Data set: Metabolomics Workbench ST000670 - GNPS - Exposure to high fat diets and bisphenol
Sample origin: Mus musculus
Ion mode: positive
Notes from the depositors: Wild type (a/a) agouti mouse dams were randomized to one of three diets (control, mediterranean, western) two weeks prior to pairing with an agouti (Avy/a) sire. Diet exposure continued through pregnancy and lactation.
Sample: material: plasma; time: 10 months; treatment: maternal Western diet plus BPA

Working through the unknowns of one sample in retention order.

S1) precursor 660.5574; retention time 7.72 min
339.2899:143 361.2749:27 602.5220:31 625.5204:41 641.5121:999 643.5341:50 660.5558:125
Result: The ion is C41H74NO5+. Some main peaks are unassigned, so the spectrum may be mixed.

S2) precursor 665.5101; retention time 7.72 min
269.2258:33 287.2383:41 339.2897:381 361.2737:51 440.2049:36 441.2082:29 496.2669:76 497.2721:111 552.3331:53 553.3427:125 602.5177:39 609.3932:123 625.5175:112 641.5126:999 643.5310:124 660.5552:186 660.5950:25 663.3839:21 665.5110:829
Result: The ion is C41H70NaO5+. This ion alone may not settle the call.

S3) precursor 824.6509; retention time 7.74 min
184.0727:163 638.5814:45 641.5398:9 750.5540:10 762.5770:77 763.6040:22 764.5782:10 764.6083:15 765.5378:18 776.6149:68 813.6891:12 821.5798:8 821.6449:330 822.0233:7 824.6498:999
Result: Tentative composition C48H91NO7P+. This scan alone may not settle the call.

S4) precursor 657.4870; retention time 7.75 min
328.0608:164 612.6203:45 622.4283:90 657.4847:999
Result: The ion is C39H70KO5+. This ion alone may not settle the call.

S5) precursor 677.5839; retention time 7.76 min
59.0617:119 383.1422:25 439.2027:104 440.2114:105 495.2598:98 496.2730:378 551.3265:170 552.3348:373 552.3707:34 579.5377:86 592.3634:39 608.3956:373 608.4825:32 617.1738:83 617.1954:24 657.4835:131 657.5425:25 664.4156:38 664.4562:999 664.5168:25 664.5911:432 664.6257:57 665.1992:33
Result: Tentative composition C41H77N2O5+. This ion alone may not settle the call. Some main peaks are unassigned, so the spectrum may be mixed.

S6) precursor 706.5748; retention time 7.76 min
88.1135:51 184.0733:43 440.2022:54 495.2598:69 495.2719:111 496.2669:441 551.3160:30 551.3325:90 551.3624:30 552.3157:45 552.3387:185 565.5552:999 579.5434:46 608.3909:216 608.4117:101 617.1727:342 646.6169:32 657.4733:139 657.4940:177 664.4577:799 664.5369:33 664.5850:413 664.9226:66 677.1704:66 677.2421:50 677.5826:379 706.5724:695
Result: Tentative composition C39H81NO7P+. Some main peaks are unassigned, so the spectrum may be mixed.

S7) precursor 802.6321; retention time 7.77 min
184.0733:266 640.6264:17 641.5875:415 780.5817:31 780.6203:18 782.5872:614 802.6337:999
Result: The ion is C45H89NO8P+.
Peak formulas, by exact mass: 184.0733 C5H15NO4P+; 641.5875 C43H77O3+; 802.6337 C45H89NO8P+ (precursor)

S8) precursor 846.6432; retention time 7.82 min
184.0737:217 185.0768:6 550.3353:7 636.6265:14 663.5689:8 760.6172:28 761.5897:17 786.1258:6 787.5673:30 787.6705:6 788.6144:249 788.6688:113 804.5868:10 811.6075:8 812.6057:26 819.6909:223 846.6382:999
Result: C50H89NO7P+; most likely C50H88NO7P as [M+H]+. No structure assigned. This scan alone may not settle the call.
Peak formulas, by exact mass: 184.0737 C5H15NO4P+; 636.6265 C41H82NO3+; 761.5897 C46H82O6P+; 787.5673 C47H80O7P+; 788.6144 C48H85O6P+•; 812.6057 C50H85O6P+•; 846.6382 C50H89NO7P+ (precursor)

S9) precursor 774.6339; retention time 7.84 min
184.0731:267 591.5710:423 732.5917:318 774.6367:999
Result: Likely the lipid PC O-36:1 (C44H88NO7P, [M+H]+).
Peak formulas, by exact mass: 184.0731 C5H15NO4P+; 591.5710 C39H75O3+; 732.5917 C41H83NO7P+; 774.6367 C44H89NO7P+ (precursor)

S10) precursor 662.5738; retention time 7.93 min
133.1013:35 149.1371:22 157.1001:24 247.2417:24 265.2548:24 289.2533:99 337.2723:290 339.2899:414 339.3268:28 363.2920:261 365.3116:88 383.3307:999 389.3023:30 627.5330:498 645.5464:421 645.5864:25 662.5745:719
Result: The ion is C41H76NO5+. Class: Glycerolipids.
Peak formulas, by exact mass: 289.2533 C20H33O+; 337.2723 C21H37O3+; 339.2899 C21H39O3+; 627.5330 C41H71O4+; 645.5464 C41H73O5+; 662.5745 C41H76NO5+ (precursor)

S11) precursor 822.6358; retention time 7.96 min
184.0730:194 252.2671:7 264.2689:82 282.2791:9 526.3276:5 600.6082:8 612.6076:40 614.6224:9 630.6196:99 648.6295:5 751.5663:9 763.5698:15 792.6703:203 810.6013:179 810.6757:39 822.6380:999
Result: The ion is C48H89NO7P+.

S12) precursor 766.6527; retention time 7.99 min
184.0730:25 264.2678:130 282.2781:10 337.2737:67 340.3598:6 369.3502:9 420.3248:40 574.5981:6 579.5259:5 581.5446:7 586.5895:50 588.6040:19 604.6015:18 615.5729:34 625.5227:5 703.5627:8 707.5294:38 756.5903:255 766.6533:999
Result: Tentative composition C46H88NO7+.
Peak formulas, by exact mass: 264.2678 C18H34N+; 337.2737 C21H37O3+; 420.3248 C29H42NO+; 586.5895 C40H76NO+; 588.6040 C40H78NO+; 604.6015 C40H78NO2+; 615.5729 C41H75O3+; 766.6533 C46H88NO7+ (precursor)

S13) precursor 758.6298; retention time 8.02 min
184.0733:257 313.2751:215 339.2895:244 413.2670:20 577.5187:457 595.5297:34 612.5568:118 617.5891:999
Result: Tentative composition C47H84NO6+.
Peak formulas, by exact mass: 184.0733 C9H12O4+•; 313.2751 C19H37O3+; 339.2895 C21H39O3+; 577.5187 C37H69O4+; 612.5568 C37H74NO5+; 617.5891 C41H77O3+

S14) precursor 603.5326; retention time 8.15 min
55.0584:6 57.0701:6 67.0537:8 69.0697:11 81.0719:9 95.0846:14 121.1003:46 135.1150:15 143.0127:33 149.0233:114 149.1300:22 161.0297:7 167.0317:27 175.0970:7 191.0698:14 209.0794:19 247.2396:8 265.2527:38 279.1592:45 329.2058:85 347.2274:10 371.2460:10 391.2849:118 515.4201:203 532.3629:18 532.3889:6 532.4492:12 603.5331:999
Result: Likely inorganic or metal-containing ion. This scan alone may not settle the call.

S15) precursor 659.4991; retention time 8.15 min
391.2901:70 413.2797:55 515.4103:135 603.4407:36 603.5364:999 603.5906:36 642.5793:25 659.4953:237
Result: Tentative composition C39H72KO5+.
Peak formulas, by exact mass: 413.2797 C25H42KO2+; 603.5364 C39H71O4+; 659.4953 C39H72KO5+ (precursor)
